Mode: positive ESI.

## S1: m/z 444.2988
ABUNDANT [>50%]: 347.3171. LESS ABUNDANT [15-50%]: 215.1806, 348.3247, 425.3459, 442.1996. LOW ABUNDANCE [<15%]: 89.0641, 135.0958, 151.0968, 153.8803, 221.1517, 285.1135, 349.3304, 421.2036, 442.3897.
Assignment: The ion is C20H46NO7S+. This ion alone may not settle the call. RT = 403 s

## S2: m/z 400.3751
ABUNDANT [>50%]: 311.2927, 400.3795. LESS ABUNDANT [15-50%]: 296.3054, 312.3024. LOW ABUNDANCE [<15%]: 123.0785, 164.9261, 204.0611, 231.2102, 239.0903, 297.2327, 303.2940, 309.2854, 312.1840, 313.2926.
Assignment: The ion is C24H50NO3+. A better scan would help confirm this. Estimated probability 0.95. RT = 400 s.
Annotated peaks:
311.2927: C20H39O2+ loss of C4H11NO
400.3795: C24H50NO3+ (precursor)
Candidates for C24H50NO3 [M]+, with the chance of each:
2-hydroxyethyl-dimethyl-(2-octadecanoyloxyethyl)azanium, CCCCCCCCCCCCCCCCCC(=O)OCC[N+](C)(C)CCO 0.34
not listed 0.66

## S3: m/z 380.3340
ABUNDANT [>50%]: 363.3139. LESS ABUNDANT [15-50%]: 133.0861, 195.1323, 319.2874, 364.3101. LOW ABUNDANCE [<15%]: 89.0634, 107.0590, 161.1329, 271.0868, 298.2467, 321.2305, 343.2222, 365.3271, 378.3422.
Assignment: Tentative composition C20H46NO5+. A better scan would help confirm this. RT = 399 s

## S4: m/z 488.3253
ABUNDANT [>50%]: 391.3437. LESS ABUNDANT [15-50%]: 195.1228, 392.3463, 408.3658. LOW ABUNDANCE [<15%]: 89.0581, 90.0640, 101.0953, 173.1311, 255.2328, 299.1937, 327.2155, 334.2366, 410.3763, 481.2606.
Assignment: [M+NH4]+ of C22H46O8S; a weak lead is CCCCCCCCCCCCCCOCCOCCOCCOCCOS(=O)(=O)O or something close to it. Likely class: Organic sulfuric acids and derivatives. A better scan would help confirm this. Estimated probability 0.58. RT = 407 s.
Annotated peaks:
101.0953: C6H13O+
173.1311: C13H17+
195.1228: C8H19O5+
255.2328: C16H31O2+
391.3437: C22H47O5+ loss of H3NO3S
Candidates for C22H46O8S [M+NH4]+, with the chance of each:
CCCCCCCCCCCCCCOCCOCCOCCOCCOS(=O)(=O)O 0.58
not listed 0.42

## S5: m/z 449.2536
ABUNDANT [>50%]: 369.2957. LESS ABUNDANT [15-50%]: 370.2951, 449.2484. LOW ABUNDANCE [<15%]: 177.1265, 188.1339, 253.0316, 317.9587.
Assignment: [M+Na]+ of C20H42O7S; a weak lead is 2-[2-(2-tetradecoxyethoxy)ethoxy]ethyl hydrogen sulfate, CCCCCCCCCCCCCCOCCOCCOCCOS(=O)(=O)O or something close to it. Estimated probability 0.67. RT = 402 s.
Annotated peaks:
177.1265: C12H17O+
369.2957: C20H42NaO4+ loss of SO3
Candidates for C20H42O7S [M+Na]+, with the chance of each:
2-[2-(2-tetradecoxyethoxy)ethoxy]ethyl hydrogen sulfate, CCCCCCCCCCCCCCOCCOCCOCCOS(=O)(=O)O 0.67
not listed 0.33

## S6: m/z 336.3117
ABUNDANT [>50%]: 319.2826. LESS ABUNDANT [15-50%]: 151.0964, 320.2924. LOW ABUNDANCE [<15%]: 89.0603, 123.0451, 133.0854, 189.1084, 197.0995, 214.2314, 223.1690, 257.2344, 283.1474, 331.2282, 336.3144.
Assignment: Likely Triethylene Glycol Monododecyl Ether, CCCCCCCCCCCCOCCOCCOCCO or a close isomer (C18H38O4, [M+NH4]+). Likely class: Organooxygen compounds. Estimated probability 0.77. RT = 399 s.
Annotated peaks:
151.0964: C6H15O4+
319.2826: C18H39O4+ loss of NH3
336.3144: C18H42NO4+ (precursor)
Candidates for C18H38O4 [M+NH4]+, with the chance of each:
Triethylene Glycol Monododecyl Ether, CCCCCCCCCCCCOCCOCCOCCO 0.77
not listed 0.23

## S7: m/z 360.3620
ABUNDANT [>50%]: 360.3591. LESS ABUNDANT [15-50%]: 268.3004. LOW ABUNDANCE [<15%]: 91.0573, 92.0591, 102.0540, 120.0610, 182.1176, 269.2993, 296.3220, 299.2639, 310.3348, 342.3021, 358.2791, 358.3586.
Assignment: Cetalkonium, CCCCCCCCCCCCCCCC[N+](C)(C)Cc1ccccc1 or a close isomer (C25H46N, [M]+). RT = 399 s

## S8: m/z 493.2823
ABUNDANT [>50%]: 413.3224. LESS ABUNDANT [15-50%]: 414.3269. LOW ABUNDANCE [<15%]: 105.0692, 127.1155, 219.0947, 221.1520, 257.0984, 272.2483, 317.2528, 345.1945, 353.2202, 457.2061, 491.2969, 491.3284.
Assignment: Likely formula C22H46O8S ([M+Na]+, ion C22H46NaO8S+). Likely class: Organic sulfuric acids and derivatives. Estimated probability 0.80. RT = 406 s.
Annotated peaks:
105.0692: C8H9+
317.2528: C18H37O2S+
413.3224: C22H46NaO5+ loss of SO3
Candidates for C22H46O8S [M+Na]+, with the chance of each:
CCCCCCCCCCCCCCOCCOCCOCCOCCOS(=O)(=O)O 0.51
not listed 0.49

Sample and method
Organism or sample type: Homo sapiens
Acquired on: maXis
Preparation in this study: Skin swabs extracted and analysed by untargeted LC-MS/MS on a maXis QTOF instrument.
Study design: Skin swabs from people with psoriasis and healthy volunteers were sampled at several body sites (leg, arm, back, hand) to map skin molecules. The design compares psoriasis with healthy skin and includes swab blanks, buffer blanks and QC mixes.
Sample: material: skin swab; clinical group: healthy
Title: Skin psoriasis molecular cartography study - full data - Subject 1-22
